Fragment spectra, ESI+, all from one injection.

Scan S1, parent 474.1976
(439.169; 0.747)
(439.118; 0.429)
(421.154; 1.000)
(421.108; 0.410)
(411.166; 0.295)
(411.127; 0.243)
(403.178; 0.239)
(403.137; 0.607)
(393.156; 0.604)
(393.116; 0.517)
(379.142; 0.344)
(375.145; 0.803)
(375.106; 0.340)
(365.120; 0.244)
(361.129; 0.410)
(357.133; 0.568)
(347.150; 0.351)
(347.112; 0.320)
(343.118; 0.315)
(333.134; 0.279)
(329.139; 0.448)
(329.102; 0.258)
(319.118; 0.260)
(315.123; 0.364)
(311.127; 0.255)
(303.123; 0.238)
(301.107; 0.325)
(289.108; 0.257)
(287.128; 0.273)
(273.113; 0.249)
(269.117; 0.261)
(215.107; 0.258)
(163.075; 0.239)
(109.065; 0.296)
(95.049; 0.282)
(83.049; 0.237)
Ion C21H32NO11+, likely [M+NH4]+ of C21H28O11; structure open. (p = 0.94). Observed at 4.2 min.
Peaks: 83.049 C5H7O+; 95.049 C6H7O+; 109.065 C7H9O+; 163.075 C10H11O2+; 215.107 C14H15O2+; 311.127 C19H19O4+; 315.123 C18H19O5+; 329.102 C18H17O6+; 329.139 C19H21O5+; 333.134 C18H21O6+; 343.118 C19H19O6+; 347.112 C18H19O7+; 347.150 C19H23O6+; 357.133 C20H21O6+; 361.129 C19H21O7+; 375.145 C20H23O7+ loss of CH9NO4; 393.156 C20H25O8+ loss of CH7NO3; 411.166 C20H27O9+ loss of CH5NO2

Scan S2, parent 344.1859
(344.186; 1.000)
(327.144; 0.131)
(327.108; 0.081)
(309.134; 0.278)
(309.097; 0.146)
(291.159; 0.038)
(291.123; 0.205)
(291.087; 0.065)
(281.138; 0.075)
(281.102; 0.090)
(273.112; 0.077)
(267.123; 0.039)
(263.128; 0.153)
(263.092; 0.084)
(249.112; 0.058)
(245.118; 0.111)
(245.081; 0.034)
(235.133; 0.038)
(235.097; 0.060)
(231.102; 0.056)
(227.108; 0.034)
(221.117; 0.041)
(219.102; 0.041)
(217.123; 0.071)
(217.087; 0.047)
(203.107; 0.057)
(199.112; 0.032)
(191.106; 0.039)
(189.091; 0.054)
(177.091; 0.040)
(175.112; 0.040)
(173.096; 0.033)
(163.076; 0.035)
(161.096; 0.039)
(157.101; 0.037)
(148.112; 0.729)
Tentative composition C20H26NO4+. Observed at 4.2 min.

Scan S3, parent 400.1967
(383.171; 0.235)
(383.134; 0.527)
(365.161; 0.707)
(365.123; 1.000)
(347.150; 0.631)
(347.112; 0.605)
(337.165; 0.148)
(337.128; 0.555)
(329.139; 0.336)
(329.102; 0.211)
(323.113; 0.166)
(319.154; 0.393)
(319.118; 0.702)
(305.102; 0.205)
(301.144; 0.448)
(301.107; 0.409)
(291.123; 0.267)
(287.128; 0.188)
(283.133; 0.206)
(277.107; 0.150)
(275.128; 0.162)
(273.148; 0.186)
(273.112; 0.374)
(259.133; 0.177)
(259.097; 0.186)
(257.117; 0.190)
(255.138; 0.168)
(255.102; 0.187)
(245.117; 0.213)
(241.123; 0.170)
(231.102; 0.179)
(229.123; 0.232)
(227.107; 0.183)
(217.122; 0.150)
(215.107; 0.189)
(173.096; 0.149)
Ion C19H30NO8+, likely [M+NH4]+ of C19H26O8; structure open. (p = 0.95). Observed at 4.3 min.
Peaks: 173.096 C12H13O+; 215.107 C14H15O2+; 217.122 C14H17O2+; 241.123 C16H17O2+; 255.102 C16H15O3+; 255.138 C17H19O2+; 257.117 C16H17O3+; 259.133 C16H19O3+; 273.112 C16H17O4+; 273.148 C17H21O3+; 275.128 C16H19O4+; 283.133 C18H19O3+; 287.128 C17H19O4+; 291.123 C16H19O5+; 301.107 C17H17O5+ loss of C2H13NO3; 301.144 C18H21O4+ loss of CH9NO4; 305.102 C16H17O6+ loss of C3H13NO2; 319.118 C17H19O6+ loss of C2H11NO2; 319.154 C18H23O5+ loss of CH7NO3; 323.113 C16H19O7+ loss of C3H11NO; 329.139 C19H21O5+ loss of H9NO3; 337.128 C17H21O7+ loss of C2H9NO; 337.165 C18H25O6+ loss of CH5NO2; 347.150 C19H23O6+ loss of 2 H2O + NH3; 365.161 C19H25O7+ loss of H2O + NH3; 383.171 C19H27O8+ loss of NH3

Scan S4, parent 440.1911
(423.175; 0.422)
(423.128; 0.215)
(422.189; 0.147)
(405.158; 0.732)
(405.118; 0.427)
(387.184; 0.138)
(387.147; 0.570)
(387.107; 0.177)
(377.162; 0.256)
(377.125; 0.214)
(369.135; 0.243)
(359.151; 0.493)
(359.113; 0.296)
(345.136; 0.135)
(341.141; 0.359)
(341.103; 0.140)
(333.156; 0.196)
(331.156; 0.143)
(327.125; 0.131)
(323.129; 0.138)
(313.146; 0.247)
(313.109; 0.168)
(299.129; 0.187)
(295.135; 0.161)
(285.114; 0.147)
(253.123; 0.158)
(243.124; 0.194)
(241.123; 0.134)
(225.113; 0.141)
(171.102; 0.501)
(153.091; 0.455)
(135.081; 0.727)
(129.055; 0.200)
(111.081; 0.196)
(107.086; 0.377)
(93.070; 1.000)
Tentative composition C21H30NO9+. Observed at 4.3 min.

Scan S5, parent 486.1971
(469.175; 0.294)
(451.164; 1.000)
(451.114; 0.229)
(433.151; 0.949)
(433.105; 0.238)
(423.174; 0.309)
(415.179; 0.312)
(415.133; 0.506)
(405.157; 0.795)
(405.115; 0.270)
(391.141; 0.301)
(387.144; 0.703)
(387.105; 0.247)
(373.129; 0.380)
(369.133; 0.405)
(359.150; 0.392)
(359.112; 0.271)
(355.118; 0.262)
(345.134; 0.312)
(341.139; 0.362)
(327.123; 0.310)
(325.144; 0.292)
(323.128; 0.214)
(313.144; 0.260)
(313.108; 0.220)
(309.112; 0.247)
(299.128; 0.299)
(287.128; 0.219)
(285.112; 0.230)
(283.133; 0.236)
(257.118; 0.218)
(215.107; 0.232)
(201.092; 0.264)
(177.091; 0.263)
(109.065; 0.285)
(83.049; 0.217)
Ion formula C22H32NO11+; adduct and structure open. (p = 1.00). Observed at 4.3 min.
Peaks: 83.049 C5H7O+; 109.065 C7H9O+; 177.091 C11H13O2+; 201.092 C13H13O2+; 215.107 C14H15O2+; 257.118 C16H17O3+; 287.128 C17H19O4+; 309.112 C19H17O4+; 313.144 C19H21O4+; 323.128 C20H19O4+; 325.144 C20H21O4+; 327.123 C19H19O5+; 341.139 C20H21O5+; 345.134 C19H21O6+; 355.118 C20H19O6+; 359.112 C19H19O7+; 359.150 C20H23O6+; 369.133 C21H21O6+; 373.129 C20H21O7+; 387.144 C21H23O7+ loss of CH9NO4; 423.174 C17H29NO11+•; 433.151 C22H25O9+ loss of 2 H2O + NH3

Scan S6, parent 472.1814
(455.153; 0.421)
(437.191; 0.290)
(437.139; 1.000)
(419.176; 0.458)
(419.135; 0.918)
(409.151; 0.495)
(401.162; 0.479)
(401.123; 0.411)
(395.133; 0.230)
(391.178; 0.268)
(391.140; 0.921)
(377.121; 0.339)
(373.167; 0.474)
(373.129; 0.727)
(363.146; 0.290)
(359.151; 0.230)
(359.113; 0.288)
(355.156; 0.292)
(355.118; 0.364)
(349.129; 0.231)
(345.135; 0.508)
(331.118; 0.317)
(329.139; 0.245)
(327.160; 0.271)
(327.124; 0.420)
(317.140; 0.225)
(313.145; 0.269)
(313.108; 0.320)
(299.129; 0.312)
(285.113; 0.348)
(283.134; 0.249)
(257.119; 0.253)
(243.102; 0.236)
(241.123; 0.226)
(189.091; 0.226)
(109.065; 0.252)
Ion C21H30NO11+, likely [M+NH4]+ of C21H26O11; structure open. (p = 0.96). Observed at 4.4 min.
Peaks: 109.065 C7H9O+; 189.091 C12H13O2+; 241.123 C16H17O2+; 243.102 C15H15O3+; 283.134 C18H19O3+; 313.108 C18H17O5+; 313.145 C19H21O4+; 327.124 C19H19O5+; 327.160 C20H23O4+; 329.139 C19H21O5+; 331.118 C18H19O6+; 345.135 C19H21O6+; 349.129 C18H21O7+; 355.118 C20H19O6+; 359.113 C19H19O7+; 373.129 C20H21O7+ loss of CH9NO4; 391.140 C20H23O8+ loss of CH7NO3; 395.133 C19H23O9+ loss of C2H7NO2; 401.123 C21H21O8+ loss of H9NO3; 409.151 C20H25O9+ loss of CH5NO2; 419.135 C21H23O9+ loss of 2 H2O + NH3

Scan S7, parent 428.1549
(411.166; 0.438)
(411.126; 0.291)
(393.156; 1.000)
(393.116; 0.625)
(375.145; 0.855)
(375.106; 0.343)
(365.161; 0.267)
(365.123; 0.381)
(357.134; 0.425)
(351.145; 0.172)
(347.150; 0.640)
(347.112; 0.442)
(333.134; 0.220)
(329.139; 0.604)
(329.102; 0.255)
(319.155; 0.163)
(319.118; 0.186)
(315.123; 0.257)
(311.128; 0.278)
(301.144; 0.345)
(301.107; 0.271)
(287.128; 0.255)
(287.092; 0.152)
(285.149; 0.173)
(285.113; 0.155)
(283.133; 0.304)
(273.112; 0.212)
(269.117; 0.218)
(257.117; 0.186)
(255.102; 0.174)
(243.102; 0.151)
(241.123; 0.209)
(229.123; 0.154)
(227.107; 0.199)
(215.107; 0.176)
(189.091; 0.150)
Ion C19H26NO10+, likely [M+NH4]+ of C19H22O10; structure open. (p = 0.91). Observed at 4.4 min.
Peaks: 189.091 C12H13O2+; 215.107 C14H15O2+; 227.107 C15H15O2+; 229.123 C15H17O2+; 241.123 C16H17O2+; 243.102 C15H15O3+; 255.102 C16H15O3+; 257.117 C16H17O3+; 269.117 C17H17O3+; 273.112 C16H17O4+; 283.133 C18H19O3+; 285.113 C17H17O4+; 285.149 C18H21O3+; 287.092 C16H15O5+; 287.128 C17H19O4+; 301.107 C17H17O5+; 301.144 C18H21O4+; 315.123 C18H19O5+; 319.118 C17H19O6+; 319.155 C18H23O5+; 329.102 C18H17O6+ loss of CH9NO4; 333.134 C18H21O6+ loss of CH5NO4; 347.112 C18H19O7+ loss of CH7NO3; 351.145 C18H23O7+ loss of CH3NO3; 365.123 C18H21O8+ loss of CH5NO2

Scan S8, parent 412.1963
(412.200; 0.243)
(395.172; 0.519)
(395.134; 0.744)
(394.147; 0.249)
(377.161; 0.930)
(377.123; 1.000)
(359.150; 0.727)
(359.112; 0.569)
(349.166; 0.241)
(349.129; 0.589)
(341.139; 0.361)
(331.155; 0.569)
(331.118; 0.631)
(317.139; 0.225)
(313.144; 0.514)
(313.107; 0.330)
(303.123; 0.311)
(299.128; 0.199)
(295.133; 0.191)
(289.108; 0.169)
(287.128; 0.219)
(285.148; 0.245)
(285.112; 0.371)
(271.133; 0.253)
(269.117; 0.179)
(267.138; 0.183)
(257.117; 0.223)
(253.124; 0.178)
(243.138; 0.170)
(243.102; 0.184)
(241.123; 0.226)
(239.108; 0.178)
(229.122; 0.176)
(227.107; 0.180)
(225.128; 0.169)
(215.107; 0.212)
Ion C20H30NO8+, likely [M+NH4]+ of C20H26O8; structure open. (p = 0.96). Observed at 4.4 min.
Peaks: 215.107 C14H15O2+; 225.128 C16H17O+; 229.122 C15H17O2+; 243.138 C16H19O2+; 267.138 C18H19O2+; 269.117 C17H17O3+; 271.133 C17H19O3+; 285.112 C17H17O4+; 285.148 C18H21O3+; 287.128 C17H19O4+; 295.133 C19H19O3+; 299.128 C18H19O4+; 303.123 C17H19O5+; 313.107 C18H17O5+ loss of C2H13NO3; 313.144 C19H21O4+ loss of CH9NO4; 317.139 C18H21O5+ loss of C2H9NO3; 331.118 C18H19O6+ loss of C2H11NO2; 331.155 C19H23O5+ loss of CH7NO3; 341.139 C20H21O5+ loss of H9NO3; 349.129 C18H21O7+ loss of C2H9NO; 349.166 C19H25O6+ loss of CH5NO2; 359.150 C20H23O6+ loss of 2 H2O + NH3; 377.161 C20H25O7+ loss of H2O + NH3; 412.200 C20H30NO8+ (precursor)

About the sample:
Source given for the study: environmental samples
Instrument: Q Exactive
Study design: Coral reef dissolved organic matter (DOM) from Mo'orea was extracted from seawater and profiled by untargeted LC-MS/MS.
Material: seawater DOM (PPL extract)
Setting: coral reef, Mo'orea
Method: Q Exactive LC-MS/MS, PPL extract
Project: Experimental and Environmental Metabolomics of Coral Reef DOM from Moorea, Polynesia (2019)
